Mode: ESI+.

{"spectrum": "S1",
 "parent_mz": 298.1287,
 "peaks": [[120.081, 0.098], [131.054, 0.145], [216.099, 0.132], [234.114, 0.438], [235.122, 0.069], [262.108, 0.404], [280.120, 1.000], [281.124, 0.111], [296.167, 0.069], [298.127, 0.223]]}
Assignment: Ion formula C14H20NO6+; adduct and structure open. A better scan would help confirm this. Eluted at 48 s.

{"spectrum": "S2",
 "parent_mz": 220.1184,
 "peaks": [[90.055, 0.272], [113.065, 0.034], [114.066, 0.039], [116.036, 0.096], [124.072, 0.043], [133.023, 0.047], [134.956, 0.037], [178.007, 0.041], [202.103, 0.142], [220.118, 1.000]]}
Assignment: Ion formula C9H18NO5+; adduct and structure open. A better scan would help confirm this. Eluted at 51 s.

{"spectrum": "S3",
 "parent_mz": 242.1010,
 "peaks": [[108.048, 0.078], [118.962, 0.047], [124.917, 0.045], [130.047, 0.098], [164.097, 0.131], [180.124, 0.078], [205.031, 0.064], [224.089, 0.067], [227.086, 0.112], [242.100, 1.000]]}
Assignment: Tentative composition C9H17NNaO5+. Another ion of the same compound would help confirm this. Eluted at 53 s.

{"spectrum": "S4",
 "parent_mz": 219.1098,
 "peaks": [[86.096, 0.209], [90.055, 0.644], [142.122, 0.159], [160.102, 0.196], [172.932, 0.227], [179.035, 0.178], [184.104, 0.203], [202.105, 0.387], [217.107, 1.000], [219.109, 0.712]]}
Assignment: Low-mass fragments fit 90.055 C3H8NO2+, 86.096 C5H12N+. Possible markers: 86.096 (leucine or isoleucine immonium). Formula: undetermined. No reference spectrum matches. Eluted at 55 s.

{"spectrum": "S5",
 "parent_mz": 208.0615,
 "peaks": [[107.077, 0.076], [116.051, 0.088], [145.014, 0.085], [145.046, 0.123], [162.054, 1.000, "C9H8NO2+"], [163.060, 0.082], [184.980, 0.079], [190.049, 0.172], [202.977, 0.088], [208.058, 0.327, "C10H10NO4+ (precursor)"]]}
Assignment: Tentative composition C10H10NO4+. A better scan would help confirm this. Confidence 0.86. Eluted at 63 s.

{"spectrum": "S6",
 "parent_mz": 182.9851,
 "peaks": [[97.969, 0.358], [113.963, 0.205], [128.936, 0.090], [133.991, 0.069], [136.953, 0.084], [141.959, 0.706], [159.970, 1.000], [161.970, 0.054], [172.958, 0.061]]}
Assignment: Reads as inorganic or metal-containing ion. Confidence 0.80. Eluted at 70 s.

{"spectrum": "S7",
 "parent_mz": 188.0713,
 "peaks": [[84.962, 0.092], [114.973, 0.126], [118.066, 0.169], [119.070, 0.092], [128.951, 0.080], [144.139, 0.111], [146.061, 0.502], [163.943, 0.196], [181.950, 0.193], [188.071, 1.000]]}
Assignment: Ion formula C11H10NO2+; adduct and structure open. A better scan would help confirm this. Eluted at 84 s.

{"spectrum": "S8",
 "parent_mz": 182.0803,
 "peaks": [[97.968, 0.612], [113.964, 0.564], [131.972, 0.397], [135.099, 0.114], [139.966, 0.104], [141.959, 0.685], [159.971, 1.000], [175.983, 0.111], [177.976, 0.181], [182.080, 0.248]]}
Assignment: Reads as inorganic or metal-containing ion. Confidence 0.80. Eluted at 87 s.

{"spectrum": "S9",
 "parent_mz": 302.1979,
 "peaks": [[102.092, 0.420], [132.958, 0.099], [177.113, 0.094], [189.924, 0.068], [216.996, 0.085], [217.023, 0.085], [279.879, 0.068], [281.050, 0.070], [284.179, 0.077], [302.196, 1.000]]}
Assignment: Tentative composition C15H28NO5+. A better scan would help confirm this. Eluted at 89 s.

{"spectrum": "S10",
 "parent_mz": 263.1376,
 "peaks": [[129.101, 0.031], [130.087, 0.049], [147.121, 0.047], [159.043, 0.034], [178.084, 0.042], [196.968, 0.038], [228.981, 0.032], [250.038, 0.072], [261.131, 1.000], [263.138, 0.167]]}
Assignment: Tentative composition C12H20N2NaO3+. Another ion of the same compound would help confirm this. Eluted at 107 s.

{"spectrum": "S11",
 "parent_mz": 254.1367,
 "peaks": [[89.060, 0.696, "C4H9O2+"], [101.100, 0.058], [103.039, 0.334, "C4H7O3+"], [121.085, 0.120, "C5H13O3+"], [131.071, 0.179, "C6H11O3+"], [133.085, 0.092, "C6H13O3+"], [151.095, 0.069], [207.132, 0.134], [235.959, 0.066], [239.148, 1.000]]}
Assignment: Ion formula C11H21NNaO4+; adduct and structure open. Another ion of the same compound would help confirm this. Confidence 0.95. Eluted at 108 s.

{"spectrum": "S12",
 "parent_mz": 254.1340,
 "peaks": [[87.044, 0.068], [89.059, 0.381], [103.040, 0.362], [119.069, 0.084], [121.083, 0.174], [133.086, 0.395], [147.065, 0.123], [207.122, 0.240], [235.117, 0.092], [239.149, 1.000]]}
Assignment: Low-mass fragments fit 87.044 C4H7O2+. Formula: undetermined. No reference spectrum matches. Eluted at 109 s.

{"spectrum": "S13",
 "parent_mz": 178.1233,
 "peaks": [[91.054, 0.088, "C7H7+"], [98.983, 0.075], [119.050, 0.428, "C8H7O+"], [126.970, 0.085], [149.008, 0.141], [155.972, 0.065], [159.949, 0.062], [178.122, 1.000, "C11H16NO+ (precursor)"]]}
Assignment: Tentative composition C11H16NO+. Confidence 0.75. Eluted at 113 s.

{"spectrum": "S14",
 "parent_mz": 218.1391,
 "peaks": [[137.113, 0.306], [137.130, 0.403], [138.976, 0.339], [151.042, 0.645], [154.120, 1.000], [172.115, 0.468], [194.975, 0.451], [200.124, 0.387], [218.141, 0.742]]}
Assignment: Tentative composition C10H20NO4+. Eluted at 113 s.

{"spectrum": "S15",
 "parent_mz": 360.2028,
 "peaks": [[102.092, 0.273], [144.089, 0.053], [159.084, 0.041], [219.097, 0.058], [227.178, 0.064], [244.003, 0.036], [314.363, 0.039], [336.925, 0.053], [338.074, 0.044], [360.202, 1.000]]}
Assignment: Formula: undetermined. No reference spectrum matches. Eluted at 121 s.

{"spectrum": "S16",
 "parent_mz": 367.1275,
 "peaks": [[144.958, 0.093], [145.018, 0.234], [178.048, 0.090, "C7H7F3NO+"], [190.084, 0.202, "C9H11F3N+"], [207.058, 0.300, "C7H9F2N2O3+"], [233.069, 0.185], [251.080, 0.297, "C13H10F3N2+"], [279.036, 0.093], [321.121, 1.000, "C17H16F3N2O+"], [323.140, 0.098]]}
Assignment: Ion C18H18F3N2O3+, likely [M+H]+ of C18H17F3N2O3; structure open. A better scan would help confirm this. Confidence 0.80. Eluted at 129 s.
Ranked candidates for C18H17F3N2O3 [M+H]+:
- Ridogrel, O=C(O)CCCCON=C(c1cccnc1)c1cccc(C(F)(F)F)c1 (0.25)
- not listed (0.75)

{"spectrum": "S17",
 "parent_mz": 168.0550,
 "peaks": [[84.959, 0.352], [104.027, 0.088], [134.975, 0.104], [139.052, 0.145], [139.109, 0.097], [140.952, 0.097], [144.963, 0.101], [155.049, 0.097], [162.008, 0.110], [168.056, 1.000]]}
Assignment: Formula: undetermined. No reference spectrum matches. Eluted at 130 s.

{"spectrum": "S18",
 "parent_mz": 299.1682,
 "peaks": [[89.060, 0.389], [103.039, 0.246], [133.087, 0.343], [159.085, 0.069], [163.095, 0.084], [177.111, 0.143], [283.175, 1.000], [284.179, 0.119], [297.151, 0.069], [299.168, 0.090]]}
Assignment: Low-mass fragments fit 103.039 C4H7O3+, 89.060 C4H9O2+. Possible markers: 89.060 (polyethylene glycol unit). Formula: undetermined. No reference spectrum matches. Eluted at 131 s.

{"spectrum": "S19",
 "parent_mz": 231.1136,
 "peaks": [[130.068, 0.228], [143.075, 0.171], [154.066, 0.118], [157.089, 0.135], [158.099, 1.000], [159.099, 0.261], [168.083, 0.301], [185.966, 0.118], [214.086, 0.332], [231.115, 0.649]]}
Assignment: Neutral losses: NH3 to 214.086. Low-mass fragments fit 154.066 C11H8N+. Formula: undetermined. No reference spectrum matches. Eluted at 131 s.

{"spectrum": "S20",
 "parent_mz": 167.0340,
 "peaks": [[79.054, 0.637, "C6H7+"], [84.958, 0.166], [125.965, 0.105], [125.988, 0.141], [132.966, 0.089], [142.964, 0.073], [143.998, 0.141], [149.023, 0.321, "C8H5O3+"], [150.072, 0.073], [167.034, 1.000, "C8H7O4+ (precursor)"]]}
Assignment: Ion C8H7O4+, likely [M+H]+ of C8H6O4; structure open. Confidence 0.88. Eluted at 132 s.
Ranked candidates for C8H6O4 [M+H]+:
- 1,6-dioxecine-2,5-dione, O=C1C=CC(=O)OC=CC=CO1 (0.11)
- CC(O)c1c2oc(cc1=O)C2=O (0.07)
- not listed (0.82)

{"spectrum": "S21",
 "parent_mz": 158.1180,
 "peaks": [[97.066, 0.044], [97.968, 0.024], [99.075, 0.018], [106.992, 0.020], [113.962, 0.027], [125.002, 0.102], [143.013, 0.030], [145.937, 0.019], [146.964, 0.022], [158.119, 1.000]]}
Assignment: Tentative composition C8H16NO2+. Eluted at 133 s.

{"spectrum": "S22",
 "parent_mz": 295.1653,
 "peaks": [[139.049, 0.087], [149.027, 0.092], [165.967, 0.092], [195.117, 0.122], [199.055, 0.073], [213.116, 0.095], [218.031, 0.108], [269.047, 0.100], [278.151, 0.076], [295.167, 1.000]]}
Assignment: Ion formula C15H23N2O4+; adduct and structure open. A better scan would help confirm this. Eluted at 136 s.

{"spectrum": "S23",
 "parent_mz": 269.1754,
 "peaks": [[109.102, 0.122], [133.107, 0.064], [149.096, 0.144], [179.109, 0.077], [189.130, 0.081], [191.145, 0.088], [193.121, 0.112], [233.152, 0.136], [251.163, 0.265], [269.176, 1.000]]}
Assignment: Tentative composition C15H25O4+. Eluted at 145 s.

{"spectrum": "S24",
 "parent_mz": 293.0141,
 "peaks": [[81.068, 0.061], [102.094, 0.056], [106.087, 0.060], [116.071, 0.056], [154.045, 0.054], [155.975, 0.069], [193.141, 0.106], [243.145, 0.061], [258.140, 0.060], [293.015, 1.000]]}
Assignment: Tentative composition C9H10N4NaO2S2+. A better scan would help confirm this. Eluted at 148 s.

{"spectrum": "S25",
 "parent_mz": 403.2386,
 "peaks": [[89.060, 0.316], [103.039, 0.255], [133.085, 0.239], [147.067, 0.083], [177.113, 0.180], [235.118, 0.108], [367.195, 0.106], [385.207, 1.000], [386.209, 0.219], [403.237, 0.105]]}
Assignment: Likely magnesium adduct ion: MgC14H36N4O6Na+. Confidence 0.73. Eluted at 150 s.

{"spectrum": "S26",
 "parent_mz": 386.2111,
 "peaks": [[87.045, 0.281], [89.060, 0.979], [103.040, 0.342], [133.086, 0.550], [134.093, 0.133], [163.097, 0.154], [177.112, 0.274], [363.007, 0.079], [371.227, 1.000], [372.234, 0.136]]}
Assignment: Likely magnesium adduct ion: MgC13H34N2O9+. A better scan would help confirm this. Confidence 0.73. Eluted at 150 s.

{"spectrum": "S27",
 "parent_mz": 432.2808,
 "peaks": [[89.060, 0.283, "C4H9O2+"], [133.086, 0.314, "C6H13O3+"], [177.112, 0.177, "C8H17O4+"], [221.140, 0.036], [327.200, 0.022], [371.228, 0.037], [415.254, 1.000, "C18H39O10+"], [416.258, 0.178], [417.259, 0.032], [432.281, 0.387, "C18H42NO10+ (precursor)"]]}
Assignment: Likely Nonaethylene glycol, OCCOCCOCCOCCOCCOCCOCCOCCOCCO (C18H38O10, [M+NH4]+). Class: Organooxygen compounds. Confidence 0.87. Eluted at 155 s.
Ranked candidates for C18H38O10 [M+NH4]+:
- Nonaethylene glycol, OCCOCCOCCOCCOCCOCCOCCOCCOCCO (0.87)
- not listed (0.13)

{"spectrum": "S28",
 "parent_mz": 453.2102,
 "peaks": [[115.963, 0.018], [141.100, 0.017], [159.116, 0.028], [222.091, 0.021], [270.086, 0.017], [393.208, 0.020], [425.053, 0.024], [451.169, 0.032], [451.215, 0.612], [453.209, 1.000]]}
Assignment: Ion formula C18H38KO10+; adduct and structure open. Another ion of the same compound would help confirm this. Eluted at 155 s.

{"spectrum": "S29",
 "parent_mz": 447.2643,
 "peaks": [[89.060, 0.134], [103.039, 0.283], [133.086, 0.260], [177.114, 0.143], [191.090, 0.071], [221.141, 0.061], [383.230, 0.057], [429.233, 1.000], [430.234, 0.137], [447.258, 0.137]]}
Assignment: Low-mass fragments fit 133.086 C6H13O3+, 103.039 C4H7O3+, 89.060 C4H9O2+. Possible markers: 133.086 (polyethylene glycol unit). Formula: undetermined. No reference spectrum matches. Eluted at 157 s.

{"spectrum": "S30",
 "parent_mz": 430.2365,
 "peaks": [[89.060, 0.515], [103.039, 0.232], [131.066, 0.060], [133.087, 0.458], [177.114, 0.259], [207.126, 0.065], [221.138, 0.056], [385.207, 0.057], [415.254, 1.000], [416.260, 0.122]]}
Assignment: Low-mass fragments fit 103.039 C4H7O3+, 89.060 C4H9O2+. Possible markers: 89.060 (polyethylene glycol unit). Formula: undetermined. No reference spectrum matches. Eluted at 158 s.

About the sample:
Organism: Homo sapiens
MS platform: maXis impact HD
Preparation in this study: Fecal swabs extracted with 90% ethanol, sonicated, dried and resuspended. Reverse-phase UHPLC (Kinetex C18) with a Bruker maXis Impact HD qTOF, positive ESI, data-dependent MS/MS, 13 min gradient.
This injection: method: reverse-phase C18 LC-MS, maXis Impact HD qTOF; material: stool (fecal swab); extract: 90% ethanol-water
Title: American Gut Phase 1 - Metabolomics
Keywords: human, stool, fecal, metabolome
MassIVE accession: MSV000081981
